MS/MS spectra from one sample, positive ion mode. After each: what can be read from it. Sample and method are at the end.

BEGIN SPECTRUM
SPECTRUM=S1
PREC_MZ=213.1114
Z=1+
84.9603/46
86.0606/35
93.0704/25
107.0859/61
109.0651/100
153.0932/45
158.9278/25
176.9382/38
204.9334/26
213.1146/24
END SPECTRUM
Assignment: Tentative composition C11H17O4+. Retention time: 121 s.

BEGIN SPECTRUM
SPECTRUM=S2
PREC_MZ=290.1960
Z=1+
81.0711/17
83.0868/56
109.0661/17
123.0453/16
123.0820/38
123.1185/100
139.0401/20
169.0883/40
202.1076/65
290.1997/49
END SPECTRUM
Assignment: Tentative composition C14H28NO5+. A better scan would help confirm this. Retention time: 121 s.

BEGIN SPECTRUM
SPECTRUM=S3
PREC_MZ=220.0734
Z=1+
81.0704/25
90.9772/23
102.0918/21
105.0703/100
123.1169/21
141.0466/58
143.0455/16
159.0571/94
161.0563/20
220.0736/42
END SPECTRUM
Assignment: Low-mass fragments fit 143.0455 C5H7N2O3+, 105.0703 C8H9+, 102.0918 C5H12NO+, 81.0704 C6H9+. Tentative formulas, best first: C8H15NO4P+ (score 0.31, explains 59%). Retention time: 121 s.

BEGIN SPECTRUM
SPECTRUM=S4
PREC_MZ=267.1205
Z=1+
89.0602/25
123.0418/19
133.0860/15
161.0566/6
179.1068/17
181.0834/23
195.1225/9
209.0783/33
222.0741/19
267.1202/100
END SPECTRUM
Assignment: Tentative composition C12H20NaO5+. Retention time: 122 s.
Peaks: 267.1202 precursor | 209.0783 C9H14NaO4+ (loss of C3H6O) | 195.1225 C8H19O5+ (loss of C4HNa) | 181.0834 C8H14NaO3+ (loss of C4H6O2) | 179.1068 C11H15O2+ (loss of CH5NaO3) | 133.0860 C6H13O3+ | 123.0418 C5H8NaO2+ | 89.0602 C4H9O2+

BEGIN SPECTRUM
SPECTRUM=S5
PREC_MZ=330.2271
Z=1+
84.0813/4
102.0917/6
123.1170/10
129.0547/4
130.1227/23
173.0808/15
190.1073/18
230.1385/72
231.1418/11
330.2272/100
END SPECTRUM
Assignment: Ion C17H32NO5+, likely [M+H]+ of C17H31NO5; structure open. Retention time: 122 s.
Peaks: 330.2272 precursor | 230.1385 C11H20NO4+ | 190.1073 C8H16NO4+ | 173.0808 C8H13O4+ | 130.1227 C7H16NO+ | 129.0547 C6H9O3+ | 102.0917 C5H12NO+ | 84.0813 C5H10N+
Ranked candidates for C17H31NO5 [M+H]+: CCOC(=O)CCC(=O)OCCN1C(C)(C)CC(O)CC1(C)C (in silico) (15%) | CCOC(=O)CCC(=O)OC(C)N1C(C)(C)CC(O)CC1(C)C (9%) | something else (76%)

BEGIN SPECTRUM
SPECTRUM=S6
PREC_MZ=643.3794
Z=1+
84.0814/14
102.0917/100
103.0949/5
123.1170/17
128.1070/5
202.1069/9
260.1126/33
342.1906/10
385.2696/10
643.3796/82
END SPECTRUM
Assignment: Low-mass fragments fit 102.0917 C5H12NO+, 84.0814 C5H10N+. Tentative formulas, best first: C32H55N2O11+ (score 0.14, explains 96%). Retention time: 123 s.

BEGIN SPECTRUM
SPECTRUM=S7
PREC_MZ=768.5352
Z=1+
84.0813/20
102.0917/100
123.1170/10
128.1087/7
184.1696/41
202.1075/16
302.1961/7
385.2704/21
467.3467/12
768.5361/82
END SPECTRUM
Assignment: Low-mass fragments fit 102.0917 C5H12NO+, 84.0813 C5H10N+. Retention time: 123 s.

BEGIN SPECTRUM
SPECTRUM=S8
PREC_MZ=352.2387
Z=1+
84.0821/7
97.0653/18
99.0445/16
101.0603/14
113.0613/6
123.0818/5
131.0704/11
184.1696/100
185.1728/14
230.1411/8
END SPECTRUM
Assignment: Low-mass fragments fit 101.0603 C5H9O2+, 99.0445 C5H7O2+, 97.0653 C6H9O+. Tentative formulas, best first: C22H30N3O+ (score 0.42, explains 35%). Retention time: 123 s.

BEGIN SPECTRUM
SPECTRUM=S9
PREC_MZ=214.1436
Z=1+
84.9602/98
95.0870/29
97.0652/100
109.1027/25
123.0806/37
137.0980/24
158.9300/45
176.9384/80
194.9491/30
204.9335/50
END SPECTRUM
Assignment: Ion C11H20NO3+, likely [M+NH4]+ of C11H16O3; structure open. Much of the strong signal is not assigned to this ion. Retention time: 126 s.

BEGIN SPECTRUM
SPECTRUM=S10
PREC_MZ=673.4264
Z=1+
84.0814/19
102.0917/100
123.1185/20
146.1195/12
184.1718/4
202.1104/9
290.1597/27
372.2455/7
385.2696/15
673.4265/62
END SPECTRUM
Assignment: Low-mass fragments fit 102.0917 C5H12NO+, 84.0814 C5H10N+. Retention time: 127 s.

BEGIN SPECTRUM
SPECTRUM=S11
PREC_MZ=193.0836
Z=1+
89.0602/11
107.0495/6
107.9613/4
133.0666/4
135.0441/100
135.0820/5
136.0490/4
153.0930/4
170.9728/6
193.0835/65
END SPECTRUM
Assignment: Composition C9H14NaO3+; not identified further. Another ion of the same compound would help confirm this. Retention time: 128 s.

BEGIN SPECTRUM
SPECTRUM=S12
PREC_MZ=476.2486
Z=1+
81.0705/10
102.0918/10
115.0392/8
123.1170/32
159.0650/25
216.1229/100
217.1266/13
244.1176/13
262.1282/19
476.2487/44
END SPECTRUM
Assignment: Tentative composition C22H38NO10+. A better scan would help confirm this. Retention time: 128 s.
Peaks: 476.2487 precursor | 262.1282 C11H20NO6+ | 244.1176 C11H18NO5+ | 216.1229 C10H18NO4+ | 159.0650 C7H11O4+ | 115.0392 C5H7O3+ | 81.0705 C6H9+

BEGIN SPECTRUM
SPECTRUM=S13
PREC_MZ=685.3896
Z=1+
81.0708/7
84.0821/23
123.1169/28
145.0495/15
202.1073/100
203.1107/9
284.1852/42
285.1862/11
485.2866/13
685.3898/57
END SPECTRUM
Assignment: Tentative composition C34H57N2O12+. Retention time: 129 s.
Peaks: 685.3898 precursor | 485.2866 C24H41N2O8+ | 284.1852 C15H26NO4+ | 202.1073 C9H16NO4+ | 145.0495 C6H9O4+ | 81.0708 C6H9+
Ranked candidates for C34H56N2O12 [M+H]+: CC1(C)CC(OC(=O)CCC(=O)OC2CC(C)(C)N(CCOC(=O)CCC(=O)O)C(C)(C)C2)CC(C)(C)N1CCOC(=O)CCC(=O)O (in silico) (19%) | something else (81%)

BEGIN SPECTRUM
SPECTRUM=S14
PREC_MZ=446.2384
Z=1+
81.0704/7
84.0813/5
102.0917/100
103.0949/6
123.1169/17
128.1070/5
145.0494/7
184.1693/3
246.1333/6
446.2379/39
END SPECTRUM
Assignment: Tentative composition C21H36NO9+. Retention time: 130 s.
Peaks: 446.2379 precursor | 246.1333 C11H20NO5+ | 145.0494 C6H9O4+ | 128.1070 C7H14NO+ | 102.0917 C5H12NO+ | 84.0813 C5H10N+ | 81.0704 C6H9+
Ranked candidates for C21H35NO9 [M+H]+: CC1(C)CC(OC(=O)CCC(=O)OCCOC(=O)CCC(=O)O)CC(C)(C)N1CCO (in silico) (21%) | something else (79%)

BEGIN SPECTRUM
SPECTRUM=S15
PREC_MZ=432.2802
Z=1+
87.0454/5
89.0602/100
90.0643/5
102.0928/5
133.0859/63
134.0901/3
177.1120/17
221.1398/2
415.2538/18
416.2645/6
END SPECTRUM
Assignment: [M+NH4]+ of C18H38O10, probably Nonaethylene glycol, OCCOCCOCCOCCOCCOCCOCCOCCOCCO. Retention time: 130 s.
Peaks: 415.2538 C18H39O10+ (loss of NH3) | 177.1120 C8H17O4+ (*CCOCCOCCOCCO) | 133.0859 C6H13O3+ (*CCOCCOCCO) | 89.0602 C4H9O2+ (*CCOCCO)
Ranked candidates for C18H38O10 [M+NH4]+: Nonaethylene glycol, OCCOCCOCCOCCOCCOCCOCCOCCOCCO (87%) | something else (13%)

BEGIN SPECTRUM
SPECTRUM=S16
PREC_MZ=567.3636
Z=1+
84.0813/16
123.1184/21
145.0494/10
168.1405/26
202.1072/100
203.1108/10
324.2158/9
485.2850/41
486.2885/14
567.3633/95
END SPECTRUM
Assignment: Ion C30H51N2O8+, likely [M+H]+ of C30H50N2O8; structure open. Retention time: 130 s.
Peaks: 567.3633 precursor | 485.2850 C24H41N2O8+ (loss of C6H10) | 202.1072 C9H16NO4+ | 145.0494 C6H9O4+ | 84.0813 C5H10N+

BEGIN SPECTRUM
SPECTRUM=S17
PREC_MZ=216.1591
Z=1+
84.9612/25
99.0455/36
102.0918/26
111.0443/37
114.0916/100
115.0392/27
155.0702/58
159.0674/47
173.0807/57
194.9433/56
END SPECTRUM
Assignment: Composition C11H22NO3+; not identified further. Retention time: 132 s.

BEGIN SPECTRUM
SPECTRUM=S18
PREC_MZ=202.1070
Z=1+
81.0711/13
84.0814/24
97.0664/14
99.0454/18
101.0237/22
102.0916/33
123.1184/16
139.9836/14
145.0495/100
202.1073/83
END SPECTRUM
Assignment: Tentative composition C9H16NO4+. Retention time: 132 s.
Peaks: 202.1073 precursor | 145.0495 C6H9O4+ (loss of C3H7N) | 102.0916 C5H12NO+ | 101.0237 C4H5O3+ | 84.0814 C5H10N+

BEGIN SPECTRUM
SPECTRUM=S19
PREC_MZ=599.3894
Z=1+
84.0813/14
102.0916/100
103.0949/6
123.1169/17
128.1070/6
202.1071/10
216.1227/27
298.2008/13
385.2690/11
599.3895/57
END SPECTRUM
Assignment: Low-mass fragments fit 102.0916 C5H12NO+, 84.0813 C5H10N+. Tentative formulas, best first: C31H55N2O9+ (score 0.36, explains 87%). Retention time: 133 s.

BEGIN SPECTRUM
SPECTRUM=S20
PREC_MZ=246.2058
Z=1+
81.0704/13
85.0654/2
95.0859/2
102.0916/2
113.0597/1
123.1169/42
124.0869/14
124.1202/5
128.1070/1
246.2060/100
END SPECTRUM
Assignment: Not annotated. Retention time: 134 s.

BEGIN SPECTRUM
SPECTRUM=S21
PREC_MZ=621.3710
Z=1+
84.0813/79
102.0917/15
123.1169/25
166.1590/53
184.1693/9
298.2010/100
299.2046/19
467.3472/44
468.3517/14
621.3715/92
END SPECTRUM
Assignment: Low-mass fragments fit 166.1590 C11H20N+, 102.0917 C5H12NO+, 84.0813 C5H10N+. Retention time: 134 s.

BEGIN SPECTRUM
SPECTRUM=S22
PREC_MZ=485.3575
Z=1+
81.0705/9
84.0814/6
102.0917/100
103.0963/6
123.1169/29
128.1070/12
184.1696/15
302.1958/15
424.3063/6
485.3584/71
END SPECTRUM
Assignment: [M+H]+ of C26H48N2O6, probably CC1(C)CC(OC(=O)CCC(=O)OC2CC(C)(C)N(CCO)C(C)(C)C2)CC(C)(C)N1CCO. Likely class: Piperidines. Retention time: 135 s.
Peaks: 485.3584 precursor | 424.3063 C24H42NO5+ (loss of C2H7NO) | 302.1958 C15H28NO5+ (*OC(=O)CCC(=O)OC1CC(C)(C)N(CCO)C(C)(C)C1) | 184.1696 C11H22NO+ (*C1CC(C)(C)N(CCO)C(C)(C)C1) | 128.1070 C7H14NO+ | 102.0917 C5H12NO+ | 84.0814 C5H10N+ tetrahydropyridinium (piperidine type) | 81.0705 C6H9+
Ranked candidates for C26H48N2O6 [M+H]+: CC1(C)CC(OC(=O)CCC(=O)OC2CC(C)(C)N(CCO)C(C)(C)C2)CC(C)(C)N1CCO (71%) | CCON1C(C)(C)CC(OC(=O)CCC(=O)OC2CC(C)(C)N(OCC)C(C)(C)C2)CC1(C)C (4%) | something else (25%)

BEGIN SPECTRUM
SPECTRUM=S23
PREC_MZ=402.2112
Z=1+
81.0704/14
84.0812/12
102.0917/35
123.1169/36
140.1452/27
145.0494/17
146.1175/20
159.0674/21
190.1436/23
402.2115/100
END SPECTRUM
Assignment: Low-mass fragments fit 102.0917 C5H12NO+, 84.0812 C5H10N+, 81.0704 C6H9+. Retention time: 135 s.

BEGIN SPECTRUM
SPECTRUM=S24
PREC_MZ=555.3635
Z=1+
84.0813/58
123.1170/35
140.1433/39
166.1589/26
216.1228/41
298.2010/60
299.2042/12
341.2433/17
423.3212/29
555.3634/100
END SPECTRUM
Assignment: Ion C29H51N2O8+, likely [M+H]+ of C29H50N2O8; structure open. Retention time: 135 s.
Peaks: 555.3634 precursor | 423.3212 C24H43N2O4+ | 341.2433 C18H33N2O4+ | 298.2010 C16H28NO4+ | 216.1228 C10H18NO4+ | 166.1589 C11H20N+ | 140.1433 C9H18N+ | 84.0813 C5H10N+

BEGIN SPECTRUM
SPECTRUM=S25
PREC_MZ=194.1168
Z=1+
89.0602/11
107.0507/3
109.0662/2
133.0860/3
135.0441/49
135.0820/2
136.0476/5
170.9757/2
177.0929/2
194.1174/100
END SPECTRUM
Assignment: Composition C11H16NO2+; not identified further. A better scan would help confirm this. Retention time: 136 s.
Peaks: 194.1174 precursor | 135.0441 C8H7O2+ (loss of C3H9N)

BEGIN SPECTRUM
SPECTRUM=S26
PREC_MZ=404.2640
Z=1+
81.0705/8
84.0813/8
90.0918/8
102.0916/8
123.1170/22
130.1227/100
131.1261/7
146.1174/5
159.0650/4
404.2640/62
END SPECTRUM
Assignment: Tentative composition C20H38NO7+. Retention time: 138 s.
Peaks: 404.2640 precursor | 146.1174 C7H16NO2+ | 130.1227 C7H16NO+ | 102.0916 C5H12NO+ | 90.0918 C4H12NO+ | 84.0813 C5H10N+ | 81.0705 C6H9+

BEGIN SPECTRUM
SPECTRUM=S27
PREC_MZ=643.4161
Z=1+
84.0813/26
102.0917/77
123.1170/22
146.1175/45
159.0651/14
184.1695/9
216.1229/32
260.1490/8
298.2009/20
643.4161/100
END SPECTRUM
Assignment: Tentative composition C33H59N2O10+. Retention time: 141 s.
Peaks: 643.4161 precursor | 298.2009 C16H28NO4+ | 260.1490 C12H22NO5+ | 216.1229 C10H18NO4+ | 184.1695 C11H22NO+ | 159.0651 C7H11O4+ | 146.1175 C7H16NO2+ | 102.0917 C5H12NO+ | 84.0813 C5H10N+

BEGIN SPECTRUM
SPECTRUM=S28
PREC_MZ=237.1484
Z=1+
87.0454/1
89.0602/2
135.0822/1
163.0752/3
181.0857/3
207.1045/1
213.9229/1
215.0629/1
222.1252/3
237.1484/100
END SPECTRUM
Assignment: Tentative composition C14H21O3+. Retention time: 141 s.
Peaks: 237.1484 precursor | 222.1252 C13H18O3+• | 181.0857 C10H13O3+ (loss of C4H8) | 163.0752 C10H11O2+ (loss of C4H10O)

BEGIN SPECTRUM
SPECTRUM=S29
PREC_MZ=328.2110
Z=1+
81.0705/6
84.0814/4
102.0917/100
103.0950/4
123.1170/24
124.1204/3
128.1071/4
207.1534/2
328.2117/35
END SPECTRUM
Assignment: Tentative formulas, best first: C17H30NO5+ (score 0.78, explains 82%). If C17H30NO5+: main product ions: 102.0917 C5H12NO+, 84.0814 C5H10N+, 81.0705 C6H9+. Retention time: 141 s.

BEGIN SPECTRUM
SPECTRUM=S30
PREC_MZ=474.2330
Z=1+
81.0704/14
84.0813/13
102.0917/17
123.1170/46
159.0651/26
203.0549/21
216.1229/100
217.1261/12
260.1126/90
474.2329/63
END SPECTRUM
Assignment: Tentative composition C22H36NO10+. Retention time: 142 s.
Peaks: 474.2329 precursor | 260.1126 C11H18NO6+ | 216.1229 C10H18NO4+ | 203.0549 C8H11O6+ | 159.0651 C7H11O4+ | 102.0917 C5H12NO+ | 84.0813 C5H10N+ | 81.0704 C6H9+

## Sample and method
Listed for the study as a whole: Homo sapiens, environmental samples
MS platform: Orbitrap (Q-Exactive)
Study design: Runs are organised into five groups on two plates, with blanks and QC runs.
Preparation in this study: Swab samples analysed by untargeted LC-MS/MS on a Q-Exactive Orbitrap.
Material: swab
MassIVE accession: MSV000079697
